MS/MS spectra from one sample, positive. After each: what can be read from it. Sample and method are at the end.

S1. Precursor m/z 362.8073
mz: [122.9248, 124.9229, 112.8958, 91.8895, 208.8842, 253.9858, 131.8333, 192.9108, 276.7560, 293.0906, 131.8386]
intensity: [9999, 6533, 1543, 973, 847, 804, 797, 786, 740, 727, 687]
Likely inorganic or metal-containing ion. Confidence 0.65. Elutes at 37 s.

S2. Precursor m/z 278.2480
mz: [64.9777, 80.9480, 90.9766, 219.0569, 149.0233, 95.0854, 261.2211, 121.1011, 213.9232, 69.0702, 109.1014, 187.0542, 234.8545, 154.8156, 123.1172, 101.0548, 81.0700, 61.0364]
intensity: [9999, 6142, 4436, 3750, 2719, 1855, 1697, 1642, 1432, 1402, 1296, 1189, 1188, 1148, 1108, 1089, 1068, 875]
Ion formula probably C18H32NO+. The call may need more than this one scan. Much of the strong signal is not assigned to this ion. Elutes at 320 s.

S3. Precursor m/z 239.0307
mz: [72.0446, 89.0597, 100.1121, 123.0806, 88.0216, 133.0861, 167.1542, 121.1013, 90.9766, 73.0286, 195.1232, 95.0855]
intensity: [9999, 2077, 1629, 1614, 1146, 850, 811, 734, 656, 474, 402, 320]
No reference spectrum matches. Formula candidates: C10H11N2OS2+ (43% of fragment height). Small ions: 89.0597 C4H9O2+. Commonly read as 89.0597 (polyethylene glycol unit), though other structures fit. Elutes at 322 s.

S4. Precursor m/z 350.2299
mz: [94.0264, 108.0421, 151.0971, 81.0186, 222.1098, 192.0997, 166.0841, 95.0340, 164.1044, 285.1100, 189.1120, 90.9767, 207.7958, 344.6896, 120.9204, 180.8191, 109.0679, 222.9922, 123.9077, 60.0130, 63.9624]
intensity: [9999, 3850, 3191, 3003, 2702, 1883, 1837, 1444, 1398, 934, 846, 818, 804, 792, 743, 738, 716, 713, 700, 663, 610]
assignment: ["C3H5NNaO+", "C4H7NNaO+", "C6H15O4+", "CH5O4+", "C10H17NNaO3+", "C9H15NNaO2+", "C7H13NNaO2+", "C2H7O4+", "C8H15NNaO+", null, "C9H17O4+", null, null, null, null, null, null, null, null, null, null]
Ion C18H33NNaO4+, likely [M+Na]+ of C18H33NO4; structure open. Confidence 0.77. Elutes at 355 s.

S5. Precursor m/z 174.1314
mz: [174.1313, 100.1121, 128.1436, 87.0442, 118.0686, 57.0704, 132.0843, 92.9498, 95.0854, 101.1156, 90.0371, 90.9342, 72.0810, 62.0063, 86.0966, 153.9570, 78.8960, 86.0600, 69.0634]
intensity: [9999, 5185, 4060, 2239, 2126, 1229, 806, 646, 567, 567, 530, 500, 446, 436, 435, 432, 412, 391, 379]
assignment: ["C9H20NS+ (precursor)", "C6H14N+", "C8H18N+", null, "C5H12NS+", "C4H9+", "C6H14NS+", null, "C7H11+", null, "C3H8NS+", null, "C4H10N+", "CH4NS+", "C5H12N+", null, null, null, null]
Ion formula probably C9H20NS+. The call may need more than this one scan. Confidence 0.84. Elutes at 359 s.
Possible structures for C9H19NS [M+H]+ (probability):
  N,N-dibutylmethanethioamide, CCCCN(C=S)CCCC: 0.16
  something else: 0.84

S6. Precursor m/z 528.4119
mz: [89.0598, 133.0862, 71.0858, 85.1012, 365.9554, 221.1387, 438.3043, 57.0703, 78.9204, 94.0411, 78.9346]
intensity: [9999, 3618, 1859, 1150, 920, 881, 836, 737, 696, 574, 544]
assignment: ["C4H9O2+", "C6H13O3+", "C5H11+", "C6H13+", null, "C10H21O5+", null, "C4H9+", null, null, null]
[M+NH4]+ of C26H54O9; a weak lead is CCCCCCCCCCOCCOCCOCCOCCOCCOCCOCCOCCO or something close to it. Likely class: Organooxygen compounds. Confidence 0.68. Elutes at 379 s.
Possible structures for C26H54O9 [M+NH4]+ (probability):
  CCCCCCCCCCOCCOCCOCCOCCOCCOCCOCCOCCO: 0.68
  something else: 0.32

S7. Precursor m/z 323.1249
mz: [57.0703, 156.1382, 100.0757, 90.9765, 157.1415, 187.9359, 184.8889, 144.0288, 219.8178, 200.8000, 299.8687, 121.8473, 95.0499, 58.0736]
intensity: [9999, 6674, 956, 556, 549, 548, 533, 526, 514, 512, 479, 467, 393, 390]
assignment: ["C4H9+", "C9H18NO+", "C5H10NO+", null, null, null, null, null, null, null, null, null, null, null]
Ion formula probably C16H23N2OS2+. Confidence 0.67. Elutes at 437 s.
Possible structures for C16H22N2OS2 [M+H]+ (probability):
  CCCCN(CCCC)C(=O)Sc1nc2ccccc2s1 (in silico): 0.11
  CC(C)CN(CC(C)C)C(=O)Sc1nc2ccccc2s1 (in silico): 0.03
  something else: 0.86

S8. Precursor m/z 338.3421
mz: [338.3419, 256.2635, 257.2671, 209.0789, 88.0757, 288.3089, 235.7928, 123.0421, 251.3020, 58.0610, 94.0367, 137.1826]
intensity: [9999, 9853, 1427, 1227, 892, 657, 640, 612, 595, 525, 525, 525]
assignment: ["C22H44NO+ (precursor)", "C16H34NO+", null, null, "C4H10NO+", null, null, null, null, null, null, null]
[M+H]+ of C22H43NO; probably N-cyclohexylhexadecanamide, CCCCCCCCCCCCCCCC(=O)NC1CCCCC1 or a near isomer. Likely class: Fatty Acyls. A better scan would help confirm this. Confidence 0.70. Elutes at 504 s.
Possible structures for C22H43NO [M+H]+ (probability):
  N-cyclohexylhexadecanamide, CCCCCCCCCCCCCCCC(=O)NC1CCCCC1: 0.70
  something else: 0.30

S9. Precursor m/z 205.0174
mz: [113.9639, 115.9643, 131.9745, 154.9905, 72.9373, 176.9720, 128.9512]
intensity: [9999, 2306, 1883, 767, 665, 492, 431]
Likely inorganic or metal-containing ion. Confidence 0.80. Elutes at 527 s.

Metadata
Instrument: Q Exactive
Study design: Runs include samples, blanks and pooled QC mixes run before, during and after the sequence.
Dataset: Laboratory UC Berkeley Metabolomics
